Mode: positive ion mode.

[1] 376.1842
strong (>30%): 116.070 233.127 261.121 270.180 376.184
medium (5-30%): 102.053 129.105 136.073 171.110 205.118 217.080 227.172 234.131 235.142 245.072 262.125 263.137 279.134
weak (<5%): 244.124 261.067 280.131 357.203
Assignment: Tentatively Pro-Tyr-Pro, O=C(NC(Cc1ccc(O)cc1)C(=O)N1CCCC1C(=O)O)C1CCCN1 or a related isomer (C19H25N3O5, [M+H]+). Observed at 1.7 min.
Possible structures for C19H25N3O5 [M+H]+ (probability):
- Pro-Tyr-Pro, O=C(NC(Cc1ccc(O)cc1)C(=O)N1CCCC1C(=O)O)C1CCCN1 (0.69)
- none of these (0.31)
Annotated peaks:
- 376.184 = precursor
- 279.134 = C14H19N2O4+
- 263.137 = C14H19N2O3+
- 261.121 = C14H17N2O3+
- 245.072 = C16H9N2O+
- 235.142 = C13H19N2O2+
- 233.127 = C13H17N2O2+
- 217.080 = C8H13N2O5+
- 205.118 = C8H17N2O4+
- 116.070 = C5H10NO2+
- 102.053 = C4H8NO2+

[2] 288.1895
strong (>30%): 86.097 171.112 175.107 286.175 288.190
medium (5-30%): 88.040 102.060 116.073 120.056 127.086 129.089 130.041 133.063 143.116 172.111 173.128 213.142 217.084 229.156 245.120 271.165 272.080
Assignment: Losses from the precursor: NH3 to 271.165. Ranked ion formulas (unconfirmed): C13H26N3O4+ 0.82. If right, neutral C13H25N3O4, [M+H]+. If C13H26N3O4+: peaks explained: 271.165 C13H23N2O4+, 229.156 C11H21N2O3+, 175.107 C7H15N2O3+, 173.128 C8H17N2O2+, 172.111 C12H14N+, 171.112 C8H15N2O2+, 143.116 C7H15N2O+, 127.086 C6H11N2O+, 120.056 C6H6N3+, 88.040 C3H6NO2+, 86.097 C5H12N+. Observed at 1.7 min.

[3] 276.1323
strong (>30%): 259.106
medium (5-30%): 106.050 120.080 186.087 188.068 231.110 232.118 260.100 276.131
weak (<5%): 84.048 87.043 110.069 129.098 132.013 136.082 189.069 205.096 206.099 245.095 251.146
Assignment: Tentatively Cyclo(S-Phe-S-Gln), NC(=O)CCC1NC(=O)C(Cc2ccccc2)NC1=O or a related isomer (C14H17N3O3, [M+H]+). Observed at 1.7 min.
Possible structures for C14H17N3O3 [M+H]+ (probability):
- Cyclo(S-Phe-S-Gln), NC(=O)CCC1NC(=O)C(Cc2ccccc2)NC1=O (0.60)
- none of these (0.40)
Annotated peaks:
- 260.100 = C13H14N3O3+
- 259.106 = C14H15N2O3+
- 205.096 = C11H13N2O2+
- 188.068 = C11H10NO2+
- 186.087 = C7H12N3O3+
- 120.080 = C8H10N+
- 106.050 = C3H8NO3+

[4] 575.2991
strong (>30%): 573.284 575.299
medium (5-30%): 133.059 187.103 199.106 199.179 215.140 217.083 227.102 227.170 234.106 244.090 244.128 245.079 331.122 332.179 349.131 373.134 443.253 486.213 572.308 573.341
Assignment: No confident match or formula. Observed at 1.7 min.

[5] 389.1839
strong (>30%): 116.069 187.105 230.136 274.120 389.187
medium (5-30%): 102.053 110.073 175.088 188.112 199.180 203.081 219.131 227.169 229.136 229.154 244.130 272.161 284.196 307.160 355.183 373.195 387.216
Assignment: C16H29N4O5S+; most likely C16H28N4O5S as [M+H]+. No structure assigned. A better scan would help confirm this. Observed at 1.7 min.
Annotated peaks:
- 389.187 = precursor
- 284.196 = C14H26N3O3+
- 272.161 = C12H22N3O4+
- 230.136 = C11H20NO4+
- 229.154 = C11H21N2O3+
- 229.136 = C11H21N2OS+
- 203.081 = C11H11N2O2+
- 199.180 = C11H23N2O+
- 188.112 = C9H18NOS+

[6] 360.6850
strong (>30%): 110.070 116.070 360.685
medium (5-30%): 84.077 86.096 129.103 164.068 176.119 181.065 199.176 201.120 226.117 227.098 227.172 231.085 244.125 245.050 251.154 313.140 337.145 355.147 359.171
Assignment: Small ions: 116.070 C5H10NO2+, 86.096 C5H12N+. Often a marker: 86.096 (leucine or isoleucine immonium); isomers are possible. Observed at 1.7 min.

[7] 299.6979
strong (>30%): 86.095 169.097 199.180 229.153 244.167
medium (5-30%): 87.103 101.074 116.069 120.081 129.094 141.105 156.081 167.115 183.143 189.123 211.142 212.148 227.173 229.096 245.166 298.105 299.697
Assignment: Small ions: 86.095 C5H12N+. Often a marker: 86.095 (leucine or isoleucine immonium); isomers are possible. Observed at 1.7 min.

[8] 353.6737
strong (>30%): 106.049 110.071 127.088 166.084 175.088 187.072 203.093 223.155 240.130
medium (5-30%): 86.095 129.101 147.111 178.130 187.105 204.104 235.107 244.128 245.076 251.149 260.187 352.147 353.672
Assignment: Small ions: 147.111 C6H15N2O2+, 127.088 C6H11N2O+, 106.049 C3H8NO3+, 86.095 C5H12N+. Often a marker: 86.095 (leucine or isoleucine immonium); isomers are possible. Observed at 1.7 min.

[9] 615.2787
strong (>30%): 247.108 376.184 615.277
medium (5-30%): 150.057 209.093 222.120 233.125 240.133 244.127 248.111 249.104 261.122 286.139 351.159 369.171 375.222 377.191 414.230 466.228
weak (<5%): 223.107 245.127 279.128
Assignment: C26H43N6O9S+; most likely C26H42N6O9S as [M+H]+. No structure assigned. Class: Polypeptides. A better scan would help confirm this. Observed at 1.8 min.
Possible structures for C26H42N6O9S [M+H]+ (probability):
- CSCCC(NC(=O)C1CCCN1C(=O)C(CCC(=O)O)NC(=O)C(CCCCN)NC(=O)C1CCC(=O)N1)C(=O)O (in silico) (0.19)
- none of these (0.81)
Annotated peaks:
- 615.277 = precursor
- 261.122 = C14H17N2O3+
- 245.127 = C14H17N2O2+
- 240.133 = C11H18N3O3+
- 233.125 = C8H17N4O4+
- 223.107 = C11H15N2O3+
- 222.120 = C6H16N5O4+
- 150.057 = C5H12NO2S+

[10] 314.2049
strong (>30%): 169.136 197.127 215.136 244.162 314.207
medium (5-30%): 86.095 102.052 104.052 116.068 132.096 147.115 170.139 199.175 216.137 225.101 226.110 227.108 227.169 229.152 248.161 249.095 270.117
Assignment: Ion formula C15H28N3O4+; adduct and structure open. A better scan would help confirm this. Observed at 1.8 min.

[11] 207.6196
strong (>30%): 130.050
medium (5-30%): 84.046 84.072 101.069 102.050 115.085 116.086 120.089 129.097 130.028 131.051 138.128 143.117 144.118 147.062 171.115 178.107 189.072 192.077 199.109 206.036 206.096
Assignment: No annotation. Observed at 1.8 min.

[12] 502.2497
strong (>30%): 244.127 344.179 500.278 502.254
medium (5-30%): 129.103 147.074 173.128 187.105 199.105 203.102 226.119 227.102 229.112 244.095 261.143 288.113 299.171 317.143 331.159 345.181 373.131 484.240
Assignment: Losses from the precursor: H2O to 484.240. Small ions: 147.074 C5H11N2O3+. Observed at 1.8 min.

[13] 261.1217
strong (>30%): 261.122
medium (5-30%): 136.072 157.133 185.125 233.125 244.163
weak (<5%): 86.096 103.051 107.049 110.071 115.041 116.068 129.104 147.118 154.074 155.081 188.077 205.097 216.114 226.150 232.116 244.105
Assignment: Ion formula C14H17N2O3+; adduct and structure open. A better scan would help confirm this. Observed at 1.8 min.

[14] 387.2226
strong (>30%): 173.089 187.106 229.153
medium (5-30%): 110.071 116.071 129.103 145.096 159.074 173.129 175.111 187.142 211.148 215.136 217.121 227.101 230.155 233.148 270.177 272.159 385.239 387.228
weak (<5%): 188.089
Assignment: C17H31N4O6+; most likely C17H30N4O6 as [M+H]+. No structure assigned. Observed at 1.9 min.
Annotated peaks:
- 272.159 = C12H22N3O4+
- 233.148 = C10H21N2O4+
- 229.153 = C11H21N2O3+
- 227.101 = C10H15N2O4+
- 217.121 = C14H17O2+
- 187.106 = C8H15N2O3+
- 175.111 = C12H15O+
- 173.129 = C8H17N2O2+
- 145.096 = C6H13N2O2+
- 129.103 = C6H13N2O+
- 116.071 = C5H10NO2+
- 110.071 = C5H8N3+

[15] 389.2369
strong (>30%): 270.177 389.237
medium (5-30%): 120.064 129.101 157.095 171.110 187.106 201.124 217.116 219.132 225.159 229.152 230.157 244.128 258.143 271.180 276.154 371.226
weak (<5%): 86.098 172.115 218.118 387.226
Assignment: C17H33N4O6+; most likely C17H32N4O6 as [M+H]+. No structure assigned. Observed at 2.0 min.
Possible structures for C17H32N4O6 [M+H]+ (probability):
- CC(N)C(=O)NC(C(=O)NC(C(=O)NC(C(=O)O)C(C)O)C(C)C)C(C)C (0.06)
- CC(C)CC(N)C(=O)NCC(=O)NC(C(=O)NC(C(=O)O)C(C)O)C(C)C (in silico) (0.04)
- none of these (0.90)
Annotated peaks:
- 389.237 = precursor
- 371.226 = C17H31N4O5+
- 276.154 = C11H22N3O5+
- 258.143 = C11H20N3O4+
- 244.128 = C10H18N3O4+
- 229.152 = C11H21N2O3+
- 225.159 = C12H21N2O2+
- 219.132 = C9H19N2O4+
- 217.116 = C9H17N2O4+
- 201.124 = C9H17N2O3+
- 187.106 = C8H15N2O3+
- 129.101 = C6H13N2O+
- 86.098 = C5H12N+

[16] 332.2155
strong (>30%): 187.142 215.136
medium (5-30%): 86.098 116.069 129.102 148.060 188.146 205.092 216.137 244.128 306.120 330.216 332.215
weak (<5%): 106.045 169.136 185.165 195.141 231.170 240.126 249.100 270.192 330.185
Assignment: Ion formula probably C15H30N3O5+. A better scan would help confirm this. Observed at 2.0 min.

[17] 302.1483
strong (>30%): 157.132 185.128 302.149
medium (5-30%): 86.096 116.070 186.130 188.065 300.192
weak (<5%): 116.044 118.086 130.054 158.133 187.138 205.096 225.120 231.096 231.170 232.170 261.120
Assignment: Small ions: 116.070 C5H10NO2+, 86.096 C5H12N+. Observed at 2.0 min.

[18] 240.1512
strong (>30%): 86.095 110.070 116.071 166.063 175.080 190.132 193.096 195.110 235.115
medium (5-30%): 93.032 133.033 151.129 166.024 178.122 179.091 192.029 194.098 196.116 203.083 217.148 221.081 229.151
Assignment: Small ions: 86.095 C5H12N+. Often a marker: 86.095 (leucine or isoleucine immonium); isomers are possible. Observed at 2.1 min.

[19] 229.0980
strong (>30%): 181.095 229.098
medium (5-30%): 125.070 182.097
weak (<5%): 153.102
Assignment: Tentatively cyclo(methionylpropyl), CSCCC1NC(=O)C2CCCN2C1=O or a related isomer (C10H16N2O2S, [M+H]+). Observed at 2.1 min.
Possible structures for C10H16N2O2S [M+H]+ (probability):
- cyclo(methionylpropyl), CSCCC1NC(=O)C2CCCN2C1=O (0.59)
- none of these (0.41)
Annotated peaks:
- 229.098 = precursor
- 181.095 = C9H13N2O2+
- 125.070 = C6H9N2O+

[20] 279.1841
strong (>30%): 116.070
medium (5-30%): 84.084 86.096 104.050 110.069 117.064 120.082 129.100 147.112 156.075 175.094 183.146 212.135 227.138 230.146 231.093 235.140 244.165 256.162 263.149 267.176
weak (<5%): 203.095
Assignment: Small ions: 116.070 C5H10NO2+, 86.096 C5H12N+. Observed at 2.1 min.

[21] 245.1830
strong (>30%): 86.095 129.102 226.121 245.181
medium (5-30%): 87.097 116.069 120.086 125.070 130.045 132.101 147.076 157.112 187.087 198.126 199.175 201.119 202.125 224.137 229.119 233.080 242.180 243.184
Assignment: Small ions: 116.069 C5H10NO2+, 86.095 C5H12N+. Often a marker: 86.095 (leucine or isoleucine immonium); isomers are possible. Observed at 2.2 min.

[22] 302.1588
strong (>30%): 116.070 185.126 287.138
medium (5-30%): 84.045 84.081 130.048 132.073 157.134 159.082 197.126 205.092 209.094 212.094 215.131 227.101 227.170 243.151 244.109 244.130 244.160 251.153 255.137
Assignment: Small ions: 116.070 C5H10NO2+, 84.081 C5H10N+, 84.045 C4H6NO+. Often a marker: 84.081 (lysine or pipecolate immonium), 84.045 (glutamate or glutamine fragment); isomers are possible. Observed at 2.2 min.

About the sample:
Sample origin: Staphylococcus capitis
Mass spectrometer: maXis
Sample metadata: extract: methanol; material: bacterial culture supernatant extract; setting: healthy human skin isolate; medium: Tryptic Soy Broth
Study: Staphylococcus healthy skin isolates
Accession: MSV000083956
